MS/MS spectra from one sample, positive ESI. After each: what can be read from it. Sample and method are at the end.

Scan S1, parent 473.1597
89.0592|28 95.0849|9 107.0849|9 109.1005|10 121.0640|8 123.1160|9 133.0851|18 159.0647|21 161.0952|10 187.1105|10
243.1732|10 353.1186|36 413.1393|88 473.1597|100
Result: Mass differences fit C2H4O2 to 413.1393. Low-mass fragments fit 133.0851 C6H13O3+, 123.1160 C9H15+, 121.0640 C8H9O+, 109.1005 C8H13+, 107.0849 C8H11+, 95.0849 C7H11+, 89.0592 C4H9O2+. Often a marker: 133.0851 (polyethylene glycol unit), 89.0592 (polyethylene glycol unit); isomers are possible. Formula candidates: C19H30NaO12+ (score 0.34, explains 93%); C25H29O7S+ (score 0.18, explains 96%). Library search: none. RT 7.3 min.

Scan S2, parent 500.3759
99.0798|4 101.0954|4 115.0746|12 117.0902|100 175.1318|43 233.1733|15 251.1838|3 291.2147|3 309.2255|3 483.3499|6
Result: Likely PPG (8), CC(O)COC(C)COC(C)COC(C)COC(C)COC(C)COC(C)COC(C)CO (C24H50O9, [M+NH4]+). Likely class: Organooxygen compounds. Confidence 0.77. RT 7.3 min.
Peaks:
  99.0798: C6H11O+
  115.0746: C6H11O2+
  117.0902: C6H13O2+
  175.1318: C9H19O3+
  233.1733: C12H25O4+
  483.3499: C24H51O9+ (loss of NH3)
Candidates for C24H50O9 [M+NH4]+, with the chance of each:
  PPG (8), CC(O)COC(C)COC(C)COC(C)COC(C)COC(C)COC(C)COC(C)CO, p=77%
  OCCCOCCCOCCCOCCCOCCCOCCCOCCCOCCCO, p=5%
  CC(O)COC(C)COC(C)COC(C)COCC(C)OCC(C)OCC(C)OCC(C)O, p=4%
  none of these, p=14%

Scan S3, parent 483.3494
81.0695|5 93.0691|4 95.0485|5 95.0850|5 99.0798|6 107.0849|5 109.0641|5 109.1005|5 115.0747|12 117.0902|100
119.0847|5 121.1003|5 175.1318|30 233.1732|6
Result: Likely PPG (8), CC(O)COC(C)COC(C)COC(C)COC(C)COC(C)COC(C)COC(C)CO or a close isomer (C24H50O9, [M+H]+). Likely class: Organooxygen compounds. Confidence 0.88. RT 7.3 min.
Peaks:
  81.0695: C6H9+
  93.0691: C7H9+
  95.0485: C6H7O+
  95.0850: C7H11+
  99.0798: C6H11O+
  107.0849: C8H11+
  109.0641: C7H9O+
  109.1005: C8H13+
  115.0747: C6H11O2+
  117.0902: C6H13O2+
  119.0847: C9H11+
  121.1003: C9H13+
  175.1318: C9H19O3+
  233.1732: C12H25O4+
Candidates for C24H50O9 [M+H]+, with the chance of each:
  PPG (8), CC(O)COC(C)COC(C)COC(C)COC(C)COC(C)COC(C)COC(C)CO, p=32%
  CC(O)COC(C)COC(C)COC(C)COCC(C)OCC(C)OCC(C)OCC(C)O, p=6%
  none of these, p=62%

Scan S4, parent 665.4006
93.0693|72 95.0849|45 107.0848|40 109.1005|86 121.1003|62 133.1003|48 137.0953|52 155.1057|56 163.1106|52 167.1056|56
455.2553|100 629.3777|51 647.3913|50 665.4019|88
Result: Ion formula probably C40H57O8+. Confidence 0.79. RT 7.4 min.
Peaks:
  93.0693: C7H9+
  95.0849: C7H11+
  107.0848: C8H11+
  109.1005: C8H13+
  121.1003: C9H13+
  133.1003: C10H13+
  137.0953: C9H13O+
  155.1057: C9H15O2+
  163.1106: C11H15O+
  167.1056: C10H15O2+
  629.3777: C40H53O6+ (loss of 2 H2O)
  647.3913: C40H55O7+ (loss of H2O)
  665.4019: C40H57O8+ (precursor)

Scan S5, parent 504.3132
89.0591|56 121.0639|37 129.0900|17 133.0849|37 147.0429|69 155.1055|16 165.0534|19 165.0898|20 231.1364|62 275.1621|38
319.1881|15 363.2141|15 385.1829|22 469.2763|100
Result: C25H46NO9+; most likely C25H42O9 as [M+NH4]+. No structure assigned. Confidence 0.79. RT 7.5 min.
Peaks:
  89.0591: C4H9O2+
  121.0639: C8H9O+
  129.0900: C7H13O2+
  133.0849: C6H13O3+
  147.0429: C9H7O2+
  155.1055: C9H15O2+
  165.0534: C9H9O3+
  165.0898: C10H13O2+
  231.1364: C15H19O2+
  275.1621: C17H23O3+
  469.2763: C25H41O8+ (loss of H2O + NH3)

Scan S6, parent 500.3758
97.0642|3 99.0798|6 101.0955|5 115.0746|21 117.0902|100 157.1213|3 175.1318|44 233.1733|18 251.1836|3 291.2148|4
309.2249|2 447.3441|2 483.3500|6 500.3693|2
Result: Likely PPG (8), CC(O)COC(C)COC(C)COC(C)COC(C)COC(C)COC(C)COC(C)CO (C24H50O9, [M+NH4]+). Likely class: Organooxygen compounds. Confidence 0.77. RT 7.5 min.
Peaks:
  99.0798: C6H11O+
  101.0955: C6H13O+
  115.0746: C6H11O2+
  117.0902: C6H13O2+
  175.1318: C9H19O3+
  233.1733: C12H25O4+
  483.3500: C24H51O9+ (loss of NH3)
Candidates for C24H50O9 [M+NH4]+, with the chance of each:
  PPG (8), CC(O)COC(C)COC(C)COC(C)COC(C)COC(C)COC(C)COC(C)CO, p=77%
  OCCCOCCCOCCCOCCCOCCCOCCCOCCCOCCCO, p=5%
  CC(O)COC(C)COC(C)COC(C)COCC(C)OCC(C)OCC(C)OCC(C)O, p=4%
  none of these, p=14%

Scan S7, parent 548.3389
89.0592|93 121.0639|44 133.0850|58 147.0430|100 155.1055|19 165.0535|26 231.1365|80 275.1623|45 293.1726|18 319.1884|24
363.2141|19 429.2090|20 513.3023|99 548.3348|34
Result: C27H50NO10+; most likely C27H46O10 as [M+NH4]+. No structure assigned. Confidence 0.82. RT 7.6 min.
Peaks:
  89.0592: C4H9O2+
  121.0639: C8H9O+
  133.0850: C6H13O3+
  147.0430: C9H7O2+
  155.1055: C9H15O2+
  165.0535: C9H9O3+
  231.1365: C15H19O2+
  275.1623: C17H23O3+
  293.1726: C17H25O4+
  513.3023: C27H45O9+ (loss of H2O + NH3)
  548.3348: C27H50NO10+ (precursor)

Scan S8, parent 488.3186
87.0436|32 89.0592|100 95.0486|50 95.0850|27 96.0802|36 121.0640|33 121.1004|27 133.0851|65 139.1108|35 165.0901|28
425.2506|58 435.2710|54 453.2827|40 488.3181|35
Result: Mass differences fit H2O + NH3 to 453.2827. Formula candidates: C25H46NO8+ (score 0.85, explains 100%). Under C25H46NO8+: assigned ions: 453.2827 C25H41O7+, 435.2710 C25H39O6+, 425.2506 C23H37O7+, 165.0901 C10H13O2+, 139.1108 C9H15O+, 133.0851 C6H13O3+, 121.1004 C9H13+, 121.0640 C8H9O+, 95.0850 C7H11+, 95.0486 C6H7O+, 89.0592 C4H9O2+, 87.0436 C4H7O2+. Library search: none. RT 7.6 min.

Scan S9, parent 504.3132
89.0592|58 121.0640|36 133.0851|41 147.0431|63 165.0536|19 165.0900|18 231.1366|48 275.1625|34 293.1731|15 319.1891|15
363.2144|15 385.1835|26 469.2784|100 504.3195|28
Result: C25H46NO9+; most likely C25H42O9 as [M+NH4]+. No structure assigned. Confidence 0.79. RT 7.6 min.
Peaks:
  89.0592: C4H9O2+
  121.0640: C8H9O+
  133.0851: C6H13O3+
  147.0431: C9H7O2+
  165.0536: C9H9O3+
  165.0900: C10H13O2+
  231.1366: C15H19O2+
  275.1625: C17H23O3+
  469.2784: C25H41O8+ (loss of H2O + NH3)

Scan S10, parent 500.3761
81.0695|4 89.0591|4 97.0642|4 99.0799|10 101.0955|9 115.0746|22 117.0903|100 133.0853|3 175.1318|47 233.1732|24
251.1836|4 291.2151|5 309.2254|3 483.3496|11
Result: Likely PPG (8), CC(O)COC(C)COC(C)COC(C)COC(C)COC(C)COC(C)COC(C)CO (C24H50O9, [M+NH4]+). Likely class: Organooxygen compounds. Confidence 0.76. RT 7.6 min.
Peaks:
  97.0642: C6H9O+
  99.0799: C6H11O+
  101.0955: C6H13O+
  115.0746: C6H11O2+
  117.0903: C6H13O2+
  175.1318: C9H19O3+
  233.1732: C12H25O4+
  251.1836: C12H27O5+
  483.3496: C24H51O9+ (loss of NH3)
Candidates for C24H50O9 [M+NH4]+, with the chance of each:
  PPG (8), CC(O)COC(C)COC(C)COC(C)COC(C)COC(C)COC(C)COC(C)CO, p=76%
  OCCCOCCCOCCCOCCCOCCCOCCCOCCCOCCCO, p=5%
  CC(O)COC(C)COC(C)COC(C)COCC(C)OCC(C)OCC(C)OCC(C)O, p=4%
  none of these, p=15%

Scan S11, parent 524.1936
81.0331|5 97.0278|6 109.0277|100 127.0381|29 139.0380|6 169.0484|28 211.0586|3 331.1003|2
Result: [M+NH4]+ of C21H30O14; a weak lead is CC(=O)OCC(COC(C)=O)OC1OC(COC(C)=O)C(OC(C)=O)C(OC(C)=O)C1OC(C)=O or something close to it. Likely class: Carboxylic acids and derivatives. Confidence 0.52. RT 7.7 min.
Peaks:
  81.0331: C5H5O+
  97.0278: C5H5O2+
  109.0277: C6H5O2+
  127.0381: C6H7O3+
  139.0380: C7H7O3+
  169.0484: C8H9O4+
Candidates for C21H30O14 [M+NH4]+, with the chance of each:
  CC(=O)OCC(COC(C)=O)OC1OC(COC(C)=O)C(OC(C)=O)C(OC(C)=O)C1OC(C)=O, p=24%
  CC(=O)OCC(COC1OC(COC(C)=O)C(OC(C)=O)C(OC(C)=O)C1OC(C)=O)OC(C)=O, p=12%
  none of these, p=64%

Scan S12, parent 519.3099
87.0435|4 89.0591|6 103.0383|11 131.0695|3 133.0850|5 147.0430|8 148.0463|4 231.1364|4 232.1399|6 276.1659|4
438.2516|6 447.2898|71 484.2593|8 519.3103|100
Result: Ion formula probably C24H48NaO10+. This scan alone may not settle the call. Confidence 0.72. RT 7.7 min.
Peaks:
  87.0435: C4H7O2+
  89.0591: C4H9O2+
  103.0383: C4H7O3+
  133.0850: C6H13O3+
  147.0430: C9H7O2+
  231.1364: C15H19O2+
  447.2898: C21H44NaO8+ (loss of C3H4O2)
  519.3103: C24H48NaO10+ (precursor)

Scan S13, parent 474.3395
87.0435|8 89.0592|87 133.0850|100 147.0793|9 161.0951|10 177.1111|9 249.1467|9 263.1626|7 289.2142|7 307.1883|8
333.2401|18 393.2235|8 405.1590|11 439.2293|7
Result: Low-mass fragments fit 133.0850 C6H13O3+, 89.0592 C4H9O2+, 87.0435 C4H7O2+. Often a marker: 133.0850 (polyethylene glycol unit), 89.0592 (polyethylene glycol unit); isomers are possible. Formula candidates: C25H48NO7+ (score 0.28, explains 67%). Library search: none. RT 7.7 min.

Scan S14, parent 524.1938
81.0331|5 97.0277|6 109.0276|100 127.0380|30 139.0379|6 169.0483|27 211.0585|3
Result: [M+NH4]+ of C21H30O14; a weak lead is CC(=O)OCC(COC(C)=O)OC1OC(COC(C)=O)C(OC(C)=O)C(OC(C)=O)C1OC(C)=O or something close to it. Confidence 0.52. RT 7.8 min.
Peaks:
  81.0331: C5H5O+
  97.0277: C5H5O2+
  109.0276: C6H5O2+
  127.0380: C6H7O3+
  139.0379: C7H7O3+
  169.0483: C8H9O4+
Candidates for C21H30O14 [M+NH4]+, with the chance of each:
  CC(=O)OCC(COC(C)=O)OC1OC(COC(C)=O)C(OC(C)=O)C(OC(C)=O)C1OC(C)=O, p=24%
  CC(=O)OCC(COC1OC(COC(C)=O)C(OC(C)=O)C(OC(C)=O)C1OC(C)=O)OC(C)=O, p=12%
  none of these, p=64%

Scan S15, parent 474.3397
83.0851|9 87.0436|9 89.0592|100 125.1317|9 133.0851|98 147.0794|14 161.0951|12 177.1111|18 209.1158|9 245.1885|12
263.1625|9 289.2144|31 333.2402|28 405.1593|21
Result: Ion formula probably C25H48NO7+. Another ion of the same compound would help confirm this. Confidence 0.82. RT 7.8 min.
Peaks:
  83.0851: C6H11+
  87.0436: C4H7O2+
  125.1317: C9H17+
  147.0794: C10H11O+
  161.0951: C11H13O+
  209.1158: C12H17O3+
  245.1885: C17H25O+

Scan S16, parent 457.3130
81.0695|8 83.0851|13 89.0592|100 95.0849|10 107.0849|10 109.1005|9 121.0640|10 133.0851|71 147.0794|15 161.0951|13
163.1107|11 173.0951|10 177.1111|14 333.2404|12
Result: C25H45O7+; most likely C25H44O7 as [M+H]+. No structure assigned. Confidence 0.87. RT 7.9 min.
Peaks:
  81.0695: C6H9+
  83.0851: C6H11+
  95.0849: C7H11+
  107.0849: C8H11+
  109.1005: C8H13+
  121.0640: C8H9O+
  147.0794: C10H11O+
  161.0951: C11H13O+
  163.1107: C11H15O+
  173.0951: C12H13O+

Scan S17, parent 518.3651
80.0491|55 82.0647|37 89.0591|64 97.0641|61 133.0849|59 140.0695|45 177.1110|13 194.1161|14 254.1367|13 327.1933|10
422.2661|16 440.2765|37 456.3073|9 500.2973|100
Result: Ion formula probably C27H52NO8+. Confidence 0.56. RT 7.9 min.
Peaks:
  80.0491: C5H6N+
  82.0647: C5H8N+
  97.0641: C6H9O+
  140.0695: C7H10NO2+
  194.1161: C11H16NO2+
  254.1367: C13H20NO4+

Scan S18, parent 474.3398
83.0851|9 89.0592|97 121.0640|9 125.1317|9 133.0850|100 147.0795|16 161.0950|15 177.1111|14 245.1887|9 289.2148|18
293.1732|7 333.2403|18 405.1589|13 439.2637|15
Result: Ion formula probably C25H48NO7+. Another ion of the same compound would help confirm this. Confidence 0.81. RT 7.9 min.
Peaks:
  83.0851: C6H11+
  121.0640: C8H9O+
  125.1317: C9H17+
  147.0795: C10H11O+
  161.0950: C11H13O+
  245.1887: C17H25O+

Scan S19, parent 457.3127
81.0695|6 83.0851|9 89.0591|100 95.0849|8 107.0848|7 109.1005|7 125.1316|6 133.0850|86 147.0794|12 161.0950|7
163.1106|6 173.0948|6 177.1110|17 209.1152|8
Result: C25H45O7+; most likely C25H44O7 as [M+H]+. No structure assigned. Confidence 0.88. RT 8.0 min.
Peaks:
  81.0695: C6H9+
  83.0851: C6H11+
  95.0849: C7H11+
  107.0848: C8H11+
  109.1005: C8H13+
  125.1316: C9H17+
  147.0794: C10H11O+
  161.0950: C11H13O+
  163.1106: C11H15O+
  173.0948: C12H13O+
  209.1152: C12H17O3+

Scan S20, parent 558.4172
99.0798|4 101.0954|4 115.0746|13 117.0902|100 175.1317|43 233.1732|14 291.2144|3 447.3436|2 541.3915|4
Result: Tentatively PPG (9), CC(O)COC(C)COC(C)COC(C)COC(C)COC(C)COC(C)COC(C)COC(C)CO (C27H56O10, [M+NH4]+). Likely class: Organooxygen compounds. Confidence 0.67. RT 8.0 min.
Peaks:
  99.0798: C6H11O+
  101.0954: C6H13O+
  115.0746: C6H11O2+
  117.0902: C6H13O2+
  175.1317: C9H19O3+
  233.1732: C12H25O4+
Candidates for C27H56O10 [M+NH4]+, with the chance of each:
  PPG (9), CC(O)COC(C)COC(C)COC(C)COC(C)COC(C)COC(C)COC(C)COC(C)CO, p=67%
  none of these, p=33%

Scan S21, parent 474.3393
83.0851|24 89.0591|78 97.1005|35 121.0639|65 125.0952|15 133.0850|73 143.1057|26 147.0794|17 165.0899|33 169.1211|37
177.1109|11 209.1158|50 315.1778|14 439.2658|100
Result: Ion formula probably C25H48NO7+. Another ion of the same compound would help confirm this. Confidence 0.83. RT 8.0 min.
Peaks:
  83.0851: C6H11+
  97.1005: C7H13+
  121.0639: C8H9O+
  125.0952: C8H13O+
  143.1057: C8H15O2+
  147.0794: C10H11O+
  165.0899: C10H13O2+
  169.1211: C10H17O2+
  209.1158: C12H17O3+
  315.1778: C16H27O6+

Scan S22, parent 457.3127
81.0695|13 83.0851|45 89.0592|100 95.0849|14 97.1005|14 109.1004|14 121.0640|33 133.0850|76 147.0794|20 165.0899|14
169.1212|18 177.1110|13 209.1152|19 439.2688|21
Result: C25H45O7+; most likely C25H44O7 as [M+H]+. No structure assigned. Confidence 0.87. RT 8.1 min.
Peaks:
  81.0695: C6H9+
  83.0851: C6H11+
  95.0849: C7H11+
  97.1005: C7H13+
  109.1004: C8H13+
  121.0640: C8H9O+
  147.0794: C10H11O+
  165.0899: C10H13O2+
  169.1212: C10H17O2+
  209.1152: C12H17O3+

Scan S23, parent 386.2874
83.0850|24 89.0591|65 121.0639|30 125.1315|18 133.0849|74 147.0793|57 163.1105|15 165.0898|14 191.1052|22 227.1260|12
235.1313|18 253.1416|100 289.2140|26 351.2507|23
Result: C21H40NO5+; most likely C21H36O5 as [M+NH4]+. No structure assigned. Confidence 0.99. RT 8.1 min.
Peaks:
  83.0850: C6H11+
  121.0639: C8H9O+
  125.1315: C9H17+
  147.0793: C10H11O+
  163.1105: C11H15O+
  165.0898: C10H13O2+
  191.1052: C12H15O2+
  227.1260: C12H19O4+
  289.2140: C19H29O2+ (loss of C2H11NO3)
  351.2507: C21H35O4+ (loss of H2O + NH3)

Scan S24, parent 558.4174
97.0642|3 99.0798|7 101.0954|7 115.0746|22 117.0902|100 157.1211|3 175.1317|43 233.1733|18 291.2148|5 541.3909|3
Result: Tentatively PPG (9), CC(O)COC(C)COC(C)COC(C)COC(C)COC(C)COC(C)COC(C)COC(C)CO (C27H56O10, [M+NH4]+). Likely class: Organooxygen compounds. Confidence 0.67. RT 8.2 min.
Peaks:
  99.0798: C6H11O+
  101.0954: C6H13O+
  115.0746: C6H11O2+
  117.0902: C6H13O2+
  175.1317: C9H19O3+
  233.1733: C12H25O4+
  291.2148: C15H31O5+
Candidates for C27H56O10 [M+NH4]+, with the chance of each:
  PPG (9), CC(O)COC(C)COC(C)COC(C)COC(C)COC(C)COC(C)COC(C)COC(C)CO, p=67%
  none of these, p=33%

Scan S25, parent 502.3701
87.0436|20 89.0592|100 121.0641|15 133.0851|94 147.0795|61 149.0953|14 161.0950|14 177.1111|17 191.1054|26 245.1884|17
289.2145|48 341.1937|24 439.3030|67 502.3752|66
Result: Formula candidates: C27H52NO7+ (score 0.57, explains 85%). Under C27H52NO7+: fragments: 439.3030 C25H43O6+, 245.1884 C17H25O+, 191.1054 C12H15O2+, 161.0950 C11H13O+, 149.0953 C10H13O+, 147.0795 C10H11O+, 121.0641 C8H9O+, 87.0436 C4H7O2+. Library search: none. RT 8.3 min.

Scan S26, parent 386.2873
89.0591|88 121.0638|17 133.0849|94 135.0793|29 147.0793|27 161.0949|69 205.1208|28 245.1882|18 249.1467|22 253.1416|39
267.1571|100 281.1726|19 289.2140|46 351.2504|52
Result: C21H40NO5+; most likely C21H36O5 as [M+NH4]+. No structure assigned. Confidence 0.97. RT 8.3 min.
Peaks:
  121.0638: C8H9O+
  135.0793: C9H11O+
  147.0793: C10H11O+
  161.0949: C11H13O+
  205.1208: C13H17O2+
  289.2140: C19H29O2+ (loss of C2H11NO3)
  351.2504: C21H35O4+ (loss of H2O + NH3)

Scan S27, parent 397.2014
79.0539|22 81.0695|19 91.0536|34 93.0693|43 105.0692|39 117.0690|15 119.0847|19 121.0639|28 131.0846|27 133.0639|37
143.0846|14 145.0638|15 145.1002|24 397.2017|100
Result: Formula candidates: C21H33O5S+ (score 0.58, explains 100%); C24H30ClN2O+ (score 0.17, explains 100%). If right, neutral C21H32O5S, [M+H]+. Under C21H33O5S+: main product ions: 145.1002 C11H13+, 145.0638 C10H9O+, 143.0846 C11H11+, 133.0639 C9H9O+, 131.0846 C10H11+, 121.0639 C8H9O+, 119.0847 C9H11+, 117.0690 C9H9+, 105.0692 C8H9+, 93.0693 C7H9+, 91.0536 C7H7+, 81.0695 C6H9+, 79.0539 C6H7+. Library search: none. RT 8.6 min.

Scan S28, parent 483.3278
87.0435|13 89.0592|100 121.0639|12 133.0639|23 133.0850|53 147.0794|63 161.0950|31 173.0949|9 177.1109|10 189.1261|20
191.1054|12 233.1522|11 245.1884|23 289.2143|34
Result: Ion formula probably C27H47O7+. Another ion of the same compound would help confirm this. Confidence 0.87. RT 8.7 min.
Peaks:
  87.0435: C4H7O2+
  121.0639: C8H9O+
  133.0639: C9H9O+
  147.0794: C10H11O+
  161.0950: C11H13O+
  173.0949: C12H13O+
  189.1261: C13H17O+
  191.1054: C12H15O2+
  233.1522: C15H21O2+
  245.1884: C17H25O+
  289.2143: C19H29O2+

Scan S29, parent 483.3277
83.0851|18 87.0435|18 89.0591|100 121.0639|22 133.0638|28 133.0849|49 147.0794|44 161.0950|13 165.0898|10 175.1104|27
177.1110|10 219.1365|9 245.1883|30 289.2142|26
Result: Ion formula probably C27H47O7+. Another ion of the same compound would help confirm this. Confidence 0.87. RT 8.8 min.
Peaks:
  83.0851: C6H11+
  87.0435: C4H7O2+
  121.0639: C8H9O+
  133.0638: C9H9O+
  147.0794: C10H11O+
  161.0950: C11H13O+
  165.0898: C10H13O2+
  175.1104: C12H15O+
  219.1365: C14H19O2+
  245.1883: C17H25O+
  289.2142: C19H29O2+

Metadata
Source given for the study: environmental samples
Instrument: Q Exactive
Preparation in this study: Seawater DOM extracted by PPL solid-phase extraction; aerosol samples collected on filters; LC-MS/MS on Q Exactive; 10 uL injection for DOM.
Material: sea spray aerosol
Bloom: 3
Setting: BEAST 2018 mesocosm experiment
Data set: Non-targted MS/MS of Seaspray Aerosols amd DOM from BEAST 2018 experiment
